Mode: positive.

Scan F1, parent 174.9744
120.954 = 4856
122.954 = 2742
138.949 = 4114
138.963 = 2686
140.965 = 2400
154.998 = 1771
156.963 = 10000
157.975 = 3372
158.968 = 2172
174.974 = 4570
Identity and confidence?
Reads as inorganic or metal-containing ion. A better scan would help confirm this. Estimated probability 0.68. Observed at 2.8 min.

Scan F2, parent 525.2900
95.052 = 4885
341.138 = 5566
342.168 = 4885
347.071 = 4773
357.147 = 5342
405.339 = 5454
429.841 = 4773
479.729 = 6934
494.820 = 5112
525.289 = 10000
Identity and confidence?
Tentative composition C22H46NaO12+. This ion alone may not settle the call. Some main peaks are unassigned, so the spectrum may be mixed. Observed at 3.8 min.

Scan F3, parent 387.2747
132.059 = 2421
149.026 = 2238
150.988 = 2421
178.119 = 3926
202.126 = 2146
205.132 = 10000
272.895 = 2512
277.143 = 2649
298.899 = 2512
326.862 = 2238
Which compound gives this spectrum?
The ion is C20H36N4NaO2+. A better scan would help confirm this. Observed at 4.1 min.

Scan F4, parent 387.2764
165.099 = 872 C7H14N2NaO+
176.918 = 872
178.121 = 2336
205.133 = 10000
206.134 = 872
252.928 = 950
273.029 = 1030
282.891 = 970
296.217 = 832
319.840 = 970
Identity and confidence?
The ion is C20H36N4NaO2+. A better scan would help confirm this. Estimated probability 0.96. Observed at 4.1 min.

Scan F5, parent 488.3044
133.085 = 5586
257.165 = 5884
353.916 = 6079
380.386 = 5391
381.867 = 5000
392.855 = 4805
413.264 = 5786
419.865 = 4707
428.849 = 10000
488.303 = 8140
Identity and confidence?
Tentative composition C26H43NNaO6+. This ion alone may not settle the call. Some main peaks are unassigned, so the spectrum may be mixed. Observed at 4.3 min.

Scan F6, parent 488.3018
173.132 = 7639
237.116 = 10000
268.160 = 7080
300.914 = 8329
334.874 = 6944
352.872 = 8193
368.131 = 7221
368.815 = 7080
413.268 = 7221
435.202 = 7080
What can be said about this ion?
Tentative composition C26H43NNaO6+. This ion alone may not settle the call. Some main peaks are unassigned, so the spectrum may be mixed. Observed at 4.6 min.

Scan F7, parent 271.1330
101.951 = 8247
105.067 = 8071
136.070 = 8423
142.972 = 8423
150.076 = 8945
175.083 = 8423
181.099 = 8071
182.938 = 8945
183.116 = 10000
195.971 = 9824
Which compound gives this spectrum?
Tentative composition C15H20NaO3+. This ion alone may not settle the call. Some main peaks are unassigned, so the spectrum may be mixed. Observed at 5.0 min.

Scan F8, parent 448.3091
145.101 = 5044 C11H13+
158.082 = 4954 C7H12NO3+
161.128 = 4907
185.101 = 4490
209.130 = 7314 C16H17+
227.146 = 5464 C16H19O+
227.180 = 4307 C17H23+
319.242 = 10000 C24H31+
337.250 = 6343 C24H33O+
412.286 = 7178 C26H38NO3+
Which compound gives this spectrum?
Likely glycocholic acid, CC(CCC(=O)NCC(=O)O)C1CCC2C3C(O)CC4CC(O)CCC4(C)C3CC(O)C12C or a close isomer (C26H43NO6, [M+H-H2O]+). Estimated probability 0.75. Observed at 5.2 min.

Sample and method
Listed for the study as a whole: Acropora, Porites
MS platform: maXis
Sample metadata: transect sample: C; setting: Malden island; method: maXis qTOF positive mode; material: coral or algae tissue disc; extract: 70% methanol
Title: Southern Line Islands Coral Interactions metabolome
